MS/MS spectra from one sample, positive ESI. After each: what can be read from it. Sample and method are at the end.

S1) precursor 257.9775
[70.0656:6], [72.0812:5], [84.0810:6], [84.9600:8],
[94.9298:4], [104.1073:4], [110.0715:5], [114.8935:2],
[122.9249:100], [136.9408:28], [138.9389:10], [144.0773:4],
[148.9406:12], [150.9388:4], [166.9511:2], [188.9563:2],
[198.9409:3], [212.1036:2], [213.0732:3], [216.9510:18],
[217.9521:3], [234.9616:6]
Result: Likely inorganic or metal-containing ion. (p = 0.80). RT = 0.2 min

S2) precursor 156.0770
[70.0655:18] C4H8N+, [72.0811:33] C4H10N+, [82.0654:4] C5H8N+, [84.0446:6] C4H6NO+,
[84.0810:6] C5H10N+, [85.0762:8] C4H9N2+, [86.0602:6] C4H8NO+, [96.0445:8] C5H6NO+,
[98.0602:16] C5H8NO+, [106.9922:12], [110.0716:100] C5H8N3+, [111.0749:6],
[111.0919:4], [112.0759:4], [112.0872:9] C5H10N3+, [114.0553:5] C5H8NO2+,
[115.0869:7], [116.0709:9] C5H10NO2+, [125.0029:9], [128.0711:4],
[129.1027:13], [138.0555:9], [138.1031:43], [139.0507:9] C6H7N2O2+,
[139.1064:4], [140.0709:4], [140.1075:10], [156.0770:40] precursor
Result: Likely formula C6H9N3O2 ([M+H]+, ion C6H10N3O2+). (p = 0.90). RT = 0.4 min.
Structure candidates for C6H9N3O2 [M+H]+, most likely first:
- histidine, NC(Cc1c[nH]cn1)C(=O)O: 22%
- not listed: 78%

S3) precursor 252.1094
[55.0548:3], [74.0604:6] C3H8NO+, [101.0599:5] C5H9O2+, [117.0549:5] C5H9O3+,
[123.0919:3], [136.0623:22] C5H6N5+, [136.0762:32] C8H10NO+, [137.0463:100] C5H5N4O+,
[138.0496:4], [150.0588:3], [152.0709:4] C8H10NO2+, [153.1025:3],
[158.0814:3]
Result: [M+H]+ of C10H13N5O3; best candidate, uncertain: Deoxyadenosine, Nc1ncnc2c1ncn2C1CC(O)C(CO)O1. Likely class: Purine nucleosides. (p = 0.54). RT = 0.4 min.
Structure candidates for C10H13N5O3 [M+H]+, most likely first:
- Deoxyadenosine, Nc1ncnc2c1ncn2C1CC(O)C(CO)O1: 54%
- cordycepin, Nc1ncnc2c1ncn2C1OC(CO)CC1O: 3%
- not listed: 43%

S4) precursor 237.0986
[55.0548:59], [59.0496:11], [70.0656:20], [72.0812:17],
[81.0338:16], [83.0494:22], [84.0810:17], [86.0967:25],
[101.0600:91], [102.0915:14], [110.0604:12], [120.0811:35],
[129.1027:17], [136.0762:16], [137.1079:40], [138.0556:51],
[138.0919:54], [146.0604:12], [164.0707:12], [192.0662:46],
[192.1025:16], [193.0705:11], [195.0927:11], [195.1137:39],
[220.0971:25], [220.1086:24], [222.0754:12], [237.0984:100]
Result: Formula candidates: C10H13N4O3+, score 0.83. Top candidate: [M+H]+ of C10H12N4O3. If C10H13N4O3+: peaks explained: 164.0707 C9H10NO2+, 146.0604 C9H8NO+, 138.0919 C8H12NO+, 138.0556 C7H8NO2+, 137.1079 C8H13N2+, 136.0762 C8H10NO+, 120.0811 C8H10N+, 110.0604 C6H8NO+, 101.0600 C5H9O2+, 84.0810 C5H10N+, 83.0494 C5H7O+, 81.0338 C5H5O+, 72.0812 C4H10N+, 70.0656 C4H8N+, 59.0496 C3H7O+, 55.0548 C4H7+. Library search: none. RT = 0.5 min

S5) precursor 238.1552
[55.0548:9] C4H7+, [84.0810:13] C5H10N+, [101.0599:17] C5H9O2+, [109.0763:43] C6H9N2+,
[112.0759:9] C6H10NO+, [120.0811:100] C8H10N+, [121.0764:22] C7H9N2+, [121.0844:24],
[130.0867:24] C6H12NO2+, [132.0813:15] C9H10N+, [137.1079:8] C8H13N2+, [139.0871:34] C7H11N2O+,
[140.0348:9], [146.0604:41] C9H8NO+, [164.0707:12] C9H10NO2+, [170.9143:9],
[174.0554:17], [178.0868:8] C10H12NO2+, [188.9251:7], [192.0661:83],
[192.1024:14] C11H14NO2+, [193.0694:12], [193.9308:19], [220.1085:11],
[220.1447:99] C12H18N3O+, [221.1485:11], [222.1128:10], [238.1555:10] precursor
Result: Ion formula probably C12H20N3O2+. (p = 0.81). RT = 0.7 min

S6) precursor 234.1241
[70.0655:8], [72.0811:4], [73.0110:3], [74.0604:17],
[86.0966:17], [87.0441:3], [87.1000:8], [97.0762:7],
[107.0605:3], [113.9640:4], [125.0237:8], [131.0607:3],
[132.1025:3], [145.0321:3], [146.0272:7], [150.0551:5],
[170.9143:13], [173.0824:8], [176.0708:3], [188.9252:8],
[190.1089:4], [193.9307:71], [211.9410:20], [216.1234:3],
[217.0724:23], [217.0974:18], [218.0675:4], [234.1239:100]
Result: Ion formula probably C12H16N3O2+. The call may need more than this one scan. RT = 0.7 min

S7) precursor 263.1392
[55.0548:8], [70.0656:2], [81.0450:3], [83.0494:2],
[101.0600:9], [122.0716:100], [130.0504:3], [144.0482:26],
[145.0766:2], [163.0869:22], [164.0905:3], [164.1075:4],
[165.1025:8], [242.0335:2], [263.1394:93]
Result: Ion formula C14H19N2O3+; adduct and structure open. This ion alone may not settle the call. RT = 0.8 min

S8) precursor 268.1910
[55.0548:5] C4H7+, [70.0655:5] C4H8N+, [72.0811:9] C4H10N+, [86.0965:3] C5H12N+,
[101.0599:5] C5H9O2+, [105.0700:2] C8H9+, [108.0812:2] C7H10N+, [110.0967:7] C7H12N+,
[120.0811:4] C8H10N+, [121.0844:2], [122.0718:3], [124.0762:4] C7H10NO+,
[126.0552:2] C6H8NO2+, [129.1026:2], [136.0764:15] C8H10NO+, [137.0601:5] C8H9O2+,
[137.0795:5], [168.1387:13] C10H18NO+, [205.0970:2], [206.0813:2],
[209.1292:3], [223.1076:3], [233.1287:10], [250.1073:4],
[250.1442:13], [251.1378:10], [252.1235:5], [268.1909:100] precursor
Result: Ion formula probably C15H26NO3+. (p = 0.85). RT = 1.0 min

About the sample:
Species: Homo sapiens
Mass spectrometer: Q Exactive
Preparation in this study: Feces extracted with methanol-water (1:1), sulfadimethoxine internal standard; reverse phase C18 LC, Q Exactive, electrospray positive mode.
Treatment: vegan diet
Extract: methanol-water (1:1)
Material: feces
Material form: aqueous
Method: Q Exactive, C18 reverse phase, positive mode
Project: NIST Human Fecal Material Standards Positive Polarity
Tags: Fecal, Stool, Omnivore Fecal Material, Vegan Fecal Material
